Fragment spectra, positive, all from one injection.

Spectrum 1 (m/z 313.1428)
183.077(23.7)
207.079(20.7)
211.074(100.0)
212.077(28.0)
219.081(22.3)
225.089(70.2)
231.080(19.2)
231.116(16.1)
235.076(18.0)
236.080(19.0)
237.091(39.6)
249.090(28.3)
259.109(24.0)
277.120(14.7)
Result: Likely formula C19H20O4 ([M+H]+, ion C19H21O4+). Retention 3.5 min.
Annotated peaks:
207.079: C15H11O+
211.074: C14H11O2+
225.089: C15H13O2+ (C4H8O2 lost)
231.080: C17H11O+ (C2H10O3 lost)
231.116: C18H15+ (CH6O4 lost)
237.091: C16H13O2+ (C3H8O2 lost)
249.090: C17H13O2+ (C2H8O2 lost)
277.120: C19H17O2+ (2 H2O lost)

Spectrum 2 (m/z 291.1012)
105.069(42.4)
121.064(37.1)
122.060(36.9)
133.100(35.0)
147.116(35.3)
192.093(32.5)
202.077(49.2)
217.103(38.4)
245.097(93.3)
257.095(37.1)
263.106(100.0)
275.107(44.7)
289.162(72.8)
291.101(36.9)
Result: Best ion formula, uncertain: C19H15O3+. Retention 3.7 min.

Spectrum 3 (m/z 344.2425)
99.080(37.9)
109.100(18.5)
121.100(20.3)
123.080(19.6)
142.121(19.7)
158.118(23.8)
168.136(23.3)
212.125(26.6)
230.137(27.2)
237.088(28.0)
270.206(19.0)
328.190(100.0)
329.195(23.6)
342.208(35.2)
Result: Best ion formula, uncertain: C18H34NO5+. Retention 3.6 min.

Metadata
Source: Mus musculus
MS platform: maXis
Preparation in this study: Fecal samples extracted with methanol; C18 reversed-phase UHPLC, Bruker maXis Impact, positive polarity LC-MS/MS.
Study design: Fecal metabolomics of mice to study how APE1 protects the digestive tract from DNA damage initiated by bacterial infection. Mouse groups (wild type, heterozygous, and other genotypes) were sampled at several weeks.
Sample: extract: methanol; method: C18 RP-UHPLC, positive mode, maXis Impact; material: feces
Data set: SEED Mouse Fecal
